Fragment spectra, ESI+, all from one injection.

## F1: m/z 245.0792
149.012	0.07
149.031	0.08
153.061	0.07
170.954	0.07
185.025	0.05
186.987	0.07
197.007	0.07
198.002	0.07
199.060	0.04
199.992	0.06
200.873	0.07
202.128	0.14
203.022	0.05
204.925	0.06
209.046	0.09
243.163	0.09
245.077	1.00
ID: The ion is C12H14NaO4+. This ion alone may not settle the call. Observed at 307 s.

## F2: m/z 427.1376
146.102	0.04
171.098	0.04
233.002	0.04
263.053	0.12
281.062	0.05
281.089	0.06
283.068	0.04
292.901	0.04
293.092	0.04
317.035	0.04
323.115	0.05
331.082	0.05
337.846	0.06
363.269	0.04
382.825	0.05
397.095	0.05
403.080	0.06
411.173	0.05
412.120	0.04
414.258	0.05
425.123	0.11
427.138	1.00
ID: Ion formula probably C21H24NaO8+. This scan alone may not settle the call. Observed at 308 s.

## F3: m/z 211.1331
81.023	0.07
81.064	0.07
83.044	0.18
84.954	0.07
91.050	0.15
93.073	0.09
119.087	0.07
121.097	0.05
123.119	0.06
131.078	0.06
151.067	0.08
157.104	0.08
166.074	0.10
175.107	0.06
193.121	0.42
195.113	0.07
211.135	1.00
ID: Neutral losses: H2O to 193.121, C2H7N to 166.074. Observed at 298 s.

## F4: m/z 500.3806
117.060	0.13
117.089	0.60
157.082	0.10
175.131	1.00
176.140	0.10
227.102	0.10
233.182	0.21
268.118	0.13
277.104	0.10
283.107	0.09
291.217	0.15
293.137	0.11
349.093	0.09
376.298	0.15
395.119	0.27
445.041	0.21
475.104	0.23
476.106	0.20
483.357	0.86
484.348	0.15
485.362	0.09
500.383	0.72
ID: [M+NH4]+ of C24H50O9; a weak lead is PPG (8), CC(O)COC(C)COC(C)COC(C)COC(C)COC(C)COC(C)COC(C)CO or something close to it. Observed at 290 s.

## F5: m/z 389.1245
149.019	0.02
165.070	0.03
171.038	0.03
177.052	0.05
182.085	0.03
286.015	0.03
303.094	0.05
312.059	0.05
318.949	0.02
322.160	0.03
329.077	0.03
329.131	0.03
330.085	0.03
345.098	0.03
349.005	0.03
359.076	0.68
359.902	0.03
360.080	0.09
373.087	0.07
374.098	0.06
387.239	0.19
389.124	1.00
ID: C20H21O8+; most likely C20H20O8 as [M+H]+. No structure assigned. Confidence 0.86. Observed at 295 s.

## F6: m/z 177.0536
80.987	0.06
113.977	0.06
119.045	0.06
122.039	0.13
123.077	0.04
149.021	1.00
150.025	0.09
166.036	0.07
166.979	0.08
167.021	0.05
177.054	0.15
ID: The ion is C10H9O3+. This scan alone may not settle the call. Much of the strong signal is not assigned to this ion. Observed at 305 s.

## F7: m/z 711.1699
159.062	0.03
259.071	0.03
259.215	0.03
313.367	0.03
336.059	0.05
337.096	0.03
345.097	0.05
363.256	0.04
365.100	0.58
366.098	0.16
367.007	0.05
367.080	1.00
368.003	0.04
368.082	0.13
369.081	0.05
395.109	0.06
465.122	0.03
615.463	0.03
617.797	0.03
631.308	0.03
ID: Ion formula probably C36H32NaO14+. Confidence 0.83. Observed at 294 s.

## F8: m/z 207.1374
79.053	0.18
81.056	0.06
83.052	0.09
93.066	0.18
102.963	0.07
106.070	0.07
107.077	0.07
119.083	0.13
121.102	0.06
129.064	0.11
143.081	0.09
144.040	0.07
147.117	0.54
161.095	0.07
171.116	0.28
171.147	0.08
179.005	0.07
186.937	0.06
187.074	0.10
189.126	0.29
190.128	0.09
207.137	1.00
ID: C13H19O2+; most likely C13H18O2 as [M+H]+. No structure assigned. Observed at 303 s.

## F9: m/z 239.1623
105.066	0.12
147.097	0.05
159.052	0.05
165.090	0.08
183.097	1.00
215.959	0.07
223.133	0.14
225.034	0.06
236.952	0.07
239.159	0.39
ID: Ion formula probably C14H23O3+. This scan alone may not settle the call. Much of the strong signal is not assigned to this ion. Observed at 302 s.

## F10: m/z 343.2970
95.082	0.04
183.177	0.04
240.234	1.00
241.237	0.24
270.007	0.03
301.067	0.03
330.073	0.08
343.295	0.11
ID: The ion is C19H39N2O3+. This scan alone may not settle the call. Observed at 313 s.

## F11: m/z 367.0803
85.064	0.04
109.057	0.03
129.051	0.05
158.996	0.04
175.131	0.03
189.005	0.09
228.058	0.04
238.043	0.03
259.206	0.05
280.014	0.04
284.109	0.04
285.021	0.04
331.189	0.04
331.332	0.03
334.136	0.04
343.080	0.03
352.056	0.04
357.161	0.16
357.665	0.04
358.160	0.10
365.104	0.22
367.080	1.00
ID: Ion formula probably C18H16NaO7+. This scan alone may not settle the call. Observed at 294 s.

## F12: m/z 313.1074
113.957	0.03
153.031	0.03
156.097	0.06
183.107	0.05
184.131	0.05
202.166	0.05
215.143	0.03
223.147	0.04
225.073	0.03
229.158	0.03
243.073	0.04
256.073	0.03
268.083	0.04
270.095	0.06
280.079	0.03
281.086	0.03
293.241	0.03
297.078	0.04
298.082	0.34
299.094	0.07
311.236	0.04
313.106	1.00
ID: Ion formula probably C18H17O5+. Observed at 310 s.

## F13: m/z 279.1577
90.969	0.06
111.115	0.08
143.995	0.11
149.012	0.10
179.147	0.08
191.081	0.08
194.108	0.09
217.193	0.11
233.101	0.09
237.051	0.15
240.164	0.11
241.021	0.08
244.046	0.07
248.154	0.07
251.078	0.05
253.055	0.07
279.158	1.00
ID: Ion formula probably C14H24NaO4+. This ion alone may not settle the call. Observed at 299 s.

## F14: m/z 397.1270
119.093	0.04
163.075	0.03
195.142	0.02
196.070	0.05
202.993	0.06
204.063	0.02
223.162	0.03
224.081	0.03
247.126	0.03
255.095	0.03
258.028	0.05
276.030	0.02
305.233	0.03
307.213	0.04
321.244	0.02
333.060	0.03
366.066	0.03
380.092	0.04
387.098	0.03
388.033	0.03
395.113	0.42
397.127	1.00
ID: Ion formula probably C20H22NaO7+. This scan alone may not settle the call. Observed at 295 s.

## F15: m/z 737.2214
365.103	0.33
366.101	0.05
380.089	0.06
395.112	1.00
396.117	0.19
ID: Ion formula probably C32H42NaO18+. This scan alone may not settle the call. Confidence 0.80. Observed at 293 s.

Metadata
Source: Citrus sinensis
Instrument: maXis 4G
Extract: ethanol (100%)
Material: leaf
Data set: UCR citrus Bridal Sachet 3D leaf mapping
Keywords: citrus, orange, HLB, greening, leaf
MassIVE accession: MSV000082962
